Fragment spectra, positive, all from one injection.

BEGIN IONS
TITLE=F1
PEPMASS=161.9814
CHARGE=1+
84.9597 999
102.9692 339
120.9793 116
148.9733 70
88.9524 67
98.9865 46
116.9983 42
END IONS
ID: Reads as inorganic or metal-containing ion. Confidence 0.80. It comes off at 225 s.

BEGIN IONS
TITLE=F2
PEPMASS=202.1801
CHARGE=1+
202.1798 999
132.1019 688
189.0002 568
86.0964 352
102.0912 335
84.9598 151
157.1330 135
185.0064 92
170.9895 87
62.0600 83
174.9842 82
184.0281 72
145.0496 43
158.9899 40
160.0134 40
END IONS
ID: C11H24NO2+; most likely C11H23NO2 as [M+H]+. No structure assigned. Class: Carboxylic acids and derivatives. Confidence 0.88. It comes off at 226 s.
Fragment ions: 62.0600 C2H8NO+ (C9H16O lost); 86.0964 C5H12N+ (C6H12O2 lost); 102.0912 C5H12NO+ (C6H12O lost); 132.1019 C6H14NO2+ (C5H10 lost); 202.1798 precursor
Possible structures for C11H23NO2 [M+H]+ (probability): 4-methyl-2-(pentan-2-ylamino)pentanoic acid, CCCC(C)NC(CC(C)C)C(=O)O, p=0.22; 3-methyl-2-(pentan-2-ylamino)pentanoic acid, CCCC(C)NC(C(=O)O)C(C)CC, p=0.03; not listed, p=0.75

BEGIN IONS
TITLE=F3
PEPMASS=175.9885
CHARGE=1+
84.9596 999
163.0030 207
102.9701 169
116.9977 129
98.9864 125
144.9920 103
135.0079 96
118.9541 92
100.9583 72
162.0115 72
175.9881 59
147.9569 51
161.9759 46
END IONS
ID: Reads as inorganic or metal-containing ion. Confidence 0.80. It comes off at 227 s.

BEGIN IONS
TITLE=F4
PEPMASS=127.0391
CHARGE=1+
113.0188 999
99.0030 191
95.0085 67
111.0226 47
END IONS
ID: Ion formula probably C6H7O3+. Much of the strong signal is not assigned to this ion. It comes off at 227 s.

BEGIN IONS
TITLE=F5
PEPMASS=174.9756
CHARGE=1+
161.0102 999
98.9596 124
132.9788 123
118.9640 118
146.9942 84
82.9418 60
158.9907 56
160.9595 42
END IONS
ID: Reads as inorganic or metal-containing ion. Confidence 0.80. It comes off at 225 s.

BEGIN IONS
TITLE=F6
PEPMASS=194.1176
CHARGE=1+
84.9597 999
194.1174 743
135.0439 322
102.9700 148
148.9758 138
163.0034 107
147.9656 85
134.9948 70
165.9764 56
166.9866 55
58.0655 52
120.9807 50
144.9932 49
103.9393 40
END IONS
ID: Ion formula probably C11H16NO2+. The call may need more than this one scan. Much of the strong signal is not assigned to this ion. It comes off at 226 s.

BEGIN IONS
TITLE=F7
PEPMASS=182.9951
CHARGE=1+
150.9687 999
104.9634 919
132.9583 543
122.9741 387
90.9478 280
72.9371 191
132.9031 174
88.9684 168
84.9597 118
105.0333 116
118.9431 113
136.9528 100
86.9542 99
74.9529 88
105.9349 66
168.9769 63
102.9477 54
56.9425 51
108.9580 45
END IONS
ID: Reads as inorganic or metal-containing ion. Confidence 0.80. It comes off at 225 s.

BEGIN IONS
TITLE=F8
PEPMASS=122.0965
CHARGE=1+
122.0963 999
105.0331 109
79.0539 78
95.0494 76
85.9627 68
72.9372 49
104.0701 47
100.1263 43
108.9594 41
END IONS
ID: Ion formula probably C8H12N+. A better scan would help confirm this. It comes off at 226 s.

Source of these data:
Organism: Mus musculus
MS platform: Q Exactive HF
Study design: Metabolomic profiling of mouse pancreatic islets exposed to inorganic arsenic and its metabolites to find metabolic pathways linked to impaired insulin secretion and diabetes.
Run details: material: pancreatic islets
Study: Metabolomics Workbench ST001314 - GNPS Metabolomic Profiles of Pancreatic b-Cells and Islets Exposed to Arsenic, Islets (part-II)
